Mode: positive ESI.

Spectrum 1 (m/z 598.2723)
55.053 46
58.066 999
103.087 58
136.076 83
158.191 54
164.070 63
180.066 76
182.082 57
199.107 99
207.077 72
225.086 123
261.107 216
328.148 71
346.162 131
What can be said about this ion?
By mass alone: 136.076 C8H10NO+, 103.087 C4H11N2O+, 58.066 C3H8N+. Retention time: 0.6 min.

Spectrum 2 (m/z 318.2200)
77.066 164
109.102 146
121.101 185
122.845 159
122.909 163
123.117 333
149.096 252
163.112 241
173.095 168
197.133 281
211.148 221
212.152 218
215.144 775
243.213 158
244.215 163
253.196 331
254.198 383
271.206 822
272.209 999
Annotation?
By mass alone: 163.112 C11H15O+, 123.117 C9H15+, 121.101 C9H13+, 109.102 C8H13+. Retention time: 4.7 min.

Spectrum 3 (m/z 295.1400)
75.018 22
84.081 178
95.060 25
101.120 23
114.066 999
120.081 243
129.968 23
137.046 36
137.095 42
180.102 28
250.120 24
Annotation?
Tentative composition C13H19N4O4+. Estimated probability 0.51. Retention time: 0.6 min.
Peak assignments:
120.081 C8H10N+
114.066 C4H8N3O+
84.081 C5H10N+

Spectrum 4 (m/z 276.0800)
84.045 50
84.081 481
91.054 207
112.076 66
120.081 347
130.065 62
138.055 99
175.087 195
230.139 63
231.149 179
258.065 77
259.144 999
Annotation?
By mass alone: 138.055 C7H8NO2+, 130.065 C9H8N+, 120.081 C8H10N+, 112.076 C6H10NO+, 91.054 C7H7+, 84.081 C5H10N+, 84.045 C4H6NO+. Possible markers: 120.081 (phenylalanine immonium), 91.054 (benzyl or tropylium), 84.081 (lysine or pipecolate immonium). Retention time: 0.6 min.

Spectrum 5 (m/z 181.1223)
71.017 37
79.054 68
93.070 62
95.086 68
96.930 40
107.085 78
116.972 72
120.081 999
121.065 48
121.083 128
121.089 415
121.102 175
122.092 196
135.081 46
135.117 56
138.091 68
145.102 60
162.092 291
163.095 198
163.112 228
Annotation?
Precursor loses H2O to 163.112, C2H4O2 to 121.102. By mass alone: 163.112 C11H15O+, 138.091 C8H12NO+, 135.117 C10H15+, 121.102 C9H13+, 120.081 C8H10N+, 107.085 C8H11+, 95.086 C7H11+, 93.070 C7H9+, 79.054 C6H7+. Possible markers: 120.081 (phenylalanine immonium). Retention time: 3.9 min.

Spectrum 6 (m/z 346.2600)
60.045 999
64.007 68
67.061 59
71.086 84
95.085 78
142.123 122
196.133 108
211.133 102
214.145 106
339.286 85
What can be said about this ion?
By mass alone: 142.123 C8H16NO+, 95.085 C7H11+, 71.086 C5H11+, 60.045 C2H6NO+. Ranked ion formulas (unconfirmed): C18H36NO5+, score 0.20. Retention time: 3.6 min.

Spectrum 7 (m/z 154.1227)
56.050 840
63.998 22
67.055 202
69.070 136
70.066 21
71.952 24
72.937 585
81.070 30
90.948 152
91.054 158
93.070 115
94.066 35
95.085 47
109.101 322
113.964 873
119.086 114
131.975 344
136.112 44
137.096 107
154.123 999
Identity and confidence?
Composition C9H16NO+; not identified further. Estimated probability 0.98. Retention time: 2.5 min.
Peak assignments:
154.123 C9H16NO+ precursor
137.096 C9H13O+
136.112 C9H14N+
119.086 C9H11+
109.101 C8H13+
95.085 C7H11+
94.066 C6H8N+
93.070 C7H9+
91.054 C7H7+
69.070 C5H9+
67.055 C5H7+
56.050 C3H6N+

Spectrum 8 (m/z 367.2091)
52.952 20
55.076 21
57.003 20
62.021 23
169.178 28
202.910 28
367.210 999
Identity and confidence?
Tentative composition C18H32NaO6+. This scan alone may not settle the call. Retention time: 3.9 min.

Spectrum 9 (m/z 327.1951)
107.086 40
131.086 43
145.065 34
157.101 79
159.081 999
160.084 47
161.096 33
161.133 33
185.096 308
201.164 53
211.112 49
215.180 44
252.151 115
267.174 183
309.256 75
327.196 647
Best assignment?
C21H27O3+; most likely C21H26O3 as [M+H]+. No structure assigned. Estimated probability 0.70. Retention time: 5.4 min.
Chance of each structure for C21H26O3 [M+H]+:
COC(=O)C1(C)CCCC2(C)c3ccc(C=CC=O)cc3CCC12, p=7%
C=C(C)c1ccc2c(c1)C(=O)CC1C(C)(C(=O)OC)CCCC21C (in silico), p=6%
other, p=87%
Peak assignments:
327.196 C21H27O3+ precursor
267.174 C19H23O+
252.151 C18H20O+•
215.180 C16H23+
211.112 C15H15O+
201.164 C15H21+
185.096 C13H13O+
159.081 C11H11O+
157.101 C12H13+
131.086 C10H11+

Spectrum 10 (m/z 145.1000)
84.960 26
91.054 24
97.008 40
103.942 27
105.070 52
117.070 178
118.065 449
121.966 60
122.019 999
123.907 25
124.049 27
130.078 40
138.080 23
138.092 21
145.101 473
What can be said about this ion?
By mass alone: 117.070 C9H9+, 105.070 C8H9+. Retention time: 3.0 min.

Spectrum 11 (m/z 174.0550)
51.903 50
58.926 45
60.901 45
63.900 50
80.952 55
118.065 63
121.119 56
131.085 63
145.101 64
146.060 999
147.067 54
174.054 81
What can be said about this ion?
Composition C10H8NO2+; not identified further. This scan alone may not settle the call. Estimated probability 0.98. Retention time: 2.4 min.
Chance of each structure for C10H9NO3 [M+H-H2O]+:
(2-oxo-2,3-dihydro-1H-indol-3-yl)acetic acid, O=C(O)CC1C(O)=Nc2ccccc21, p=30%
other, p=70%
Peak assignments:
174.054 C10H8NO2+ precursor
146.060 C9H8NO+
118.065 C8H8N+

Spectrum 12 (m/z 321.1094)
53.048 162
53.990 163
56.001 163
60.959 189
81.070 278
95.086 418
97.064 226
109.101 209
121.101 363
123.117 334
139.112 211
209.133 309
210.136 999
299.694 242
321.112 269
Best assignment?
Composition C18H18NaO4+; not identified further. This ion alone may not settle the call. Retention time: 4.3 min.

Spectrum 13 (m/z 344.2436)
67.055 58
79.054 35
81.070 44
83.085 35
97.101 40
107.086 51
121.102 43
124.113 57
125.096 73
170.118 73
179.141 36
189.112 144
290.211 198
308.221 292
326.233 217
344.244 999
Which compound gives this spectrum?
Composition C18H34NO5+; not identified further. Estimated probability 0.99. Retention time: 3.5 min.
Peak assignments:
344.244 C18H34NO5+ precursor
326.233 C18H32NO4+
290.211 C18H28NO2+
189.112 C9H17O4+
170.118 C9H16NO2+
125.096 C8H13O+
124.113 C8H14N+
121.102 C9H13+
107.086 C8H11+
97.101 C7H13+
83.085 C6H11+
81.070 C6H9+
79.054 C6H7+
67.055 C5H7+

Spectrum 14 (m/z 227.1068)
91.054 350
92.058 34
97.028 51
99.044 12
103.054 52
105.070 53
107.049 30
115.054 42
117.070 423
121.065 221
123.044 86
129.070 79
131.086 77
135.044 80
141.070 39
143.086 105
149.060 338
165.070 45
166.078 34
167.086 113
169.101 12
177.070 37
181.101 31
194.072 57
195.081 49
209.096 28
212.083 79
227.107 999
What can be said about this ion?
Tentatively Pinosylvin methyl ether, COc1cc(O)cc(C=Cc2ccccc2)c1 (C15H14O2, [M+H]+). Class: Stilbenes. Estimated probability 0.65. Retention time: 5.0 min.
Chance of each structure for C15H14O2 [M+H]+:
Pinosylvin methyl ether, COc1cc(O)cc(C=Cc2ccccc2)c1, p=65%
C=C1C(OC)=CC(=O)C1C=Cc1ccccc1, p=4%
5-methoxy-2-[(E)-2-phenylethenyl]phenol, COc1ccc(C=Cc2ccccc2)c(O)c1, p=3%
other, p=28%
Peak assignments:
227.107 C15H15O2+ precursor
212.083 C14H12O2+•
209.096 C15H13O+
195.081 C14H11O+
194.072 C14H10O+•
181.101 C14H13+
177.070 C14H9+
167.086 C13H11+
165.070 C13H9+
149.060 C9H9O2+
143.086 C11H11+
141.070 C11H9+
135.044 C8H7O2+
131.086 C10H11+
129.070 C10H9+
123.044 C7H7O2+
121.065 C8H9O+
117.070 C9H9+
115.054 C9H7+
107.049 C7H7O+
105.070 C8H9+
103.054 C8H7+
97.028 C5H5O2+
91.054 C7H7+

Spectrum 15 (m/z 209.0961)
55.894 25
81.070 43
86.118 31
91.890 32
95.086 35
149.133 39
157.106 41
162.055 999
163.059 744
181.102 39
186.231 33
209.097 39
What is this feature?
Composition C15H13O+; not identified further. This ion alone may not settle the call. Some main peaks are unassigned, so the spectrum may be mixed. Retention time: 5.5 min.

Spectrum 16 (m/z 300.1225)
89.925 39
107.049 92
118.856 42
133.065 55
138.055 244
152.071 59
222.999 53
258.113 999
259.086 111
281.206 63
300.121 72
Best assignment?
C17H18NO4+; most likely C17H17NO4 as [M+H]+. No structure assigned. Estimated probability 0.88. Retention time: 3.7 min.
Chance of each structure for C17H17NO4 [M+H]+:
CC(=O)N1CC(c2ccc(O)cc2)Cc2c(O)cc(O)cc21 (in silico), p=6%
CC(=O)Nc1cc2c(cc1O)OCC(c1ccc(O)cc1)C2 (in silico), p=5%
other, p=89%
Peak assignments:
300.121 C17H18NO4+ precursor
258.113 C15H16NO3+
152.071 C8H10NO2+
138.055 C7H8NO2+
133.065 C9H9O+
107.049 C7H7O+

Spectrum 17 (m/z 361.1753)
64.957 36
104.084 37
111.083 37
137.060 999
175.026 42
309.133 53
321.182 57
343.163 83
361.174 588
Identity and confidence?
Ranked ion formulas (unconfirmed): C19H25N2O5+, score 0.83. If right, neutral C19H24N2O5, [M+H]+. Retention time: 5.9 min.

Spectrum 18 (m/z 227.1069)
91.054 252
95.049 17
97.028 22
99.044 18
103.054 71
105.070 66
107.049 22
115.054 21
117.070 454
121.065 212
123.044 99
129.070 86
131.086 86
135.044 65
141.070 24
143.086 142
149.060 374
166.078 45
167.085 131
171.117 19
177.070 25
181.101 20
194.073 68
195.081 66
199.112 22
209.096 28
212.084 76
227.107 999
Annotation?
Tentatively Pinosylvin methyl ether, COc1cc(O)cc(C=Cc2ccccc2)c1 (C15H14O2, [M+H]+). Class: Stilbenes. Estimated probability 0.65. Retention time: 4.1 min.
Chance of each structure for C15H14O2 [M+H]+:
Pinosylvin methyl ether, COc1cc(O)cc(C=Cc2ccccc2)c1, p=65%
C=C1C(OC)=CC(=O)C1C=Cc1ccccc1, p=4%
5-methoxy-2-[(E)-2-phenylethenyl]phenol, COc1ccc(C=Cc2ccccc2)c(O)c1, p=3%
other, p=28%
Peak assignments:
227.107 C15H15O2+ precursor
212.084 C14H12O2+•
209.096 C15H13O+
199.112 C14H15O+
195.081 C14H11O+
194.073 C14H10O+•
181.101 C14H13+
177.070 C14H9+
171.117 C13H15+
167.085 C13H11+
149.060 C9H9O2+
143.086 C11H11+
141.070 C11H9+
135.044 C8H7O2+
131.086 C10H11+
129.070 C10H9+
123.044 C7H7O2+
121.065 C8H9O+
117.070 C9H9+
115.054 C9H7+
107.049 C7H7O+
105.070 C8H9+
103.054 C8H7+
97.028 C5H5O2+
91.054 C7H7+

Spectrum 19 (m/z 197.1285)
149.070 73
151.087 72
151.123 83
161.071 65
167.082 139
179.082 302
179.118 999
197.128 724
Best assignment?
C10H17N2O2+; most likely C10H16N2O2 as [M+H]+. No structure assigned. Estimated probability 0.82. Retention time: 0.7 min.
Peak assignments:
197.128 C10H17N2O2+ precursor
179.118 C10H15N2O+
167.082 C8H11N2O2+
151.123 C9H15N2+
151.087 C8H11N2O+
149.070 C8H9N2O+

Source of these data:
Species: Mus musculus
Acquired on: Q Exactive
Run details: setting: normal light:dark cycle; treatment: heat-killed Mycobacterium vaccae immunization (vs vehicle); method: C18 reverse phase, positive mode, Q Exactive; strain: C57BL/6N; material: feces; latitude and longitude as deposited: 40.10 N, 107.25 W; social defeat: SD; time: day 62
Dataset: ONR Primary - Stool
Keywords: GNPS, stool, sleep, metabolomics
MassIVE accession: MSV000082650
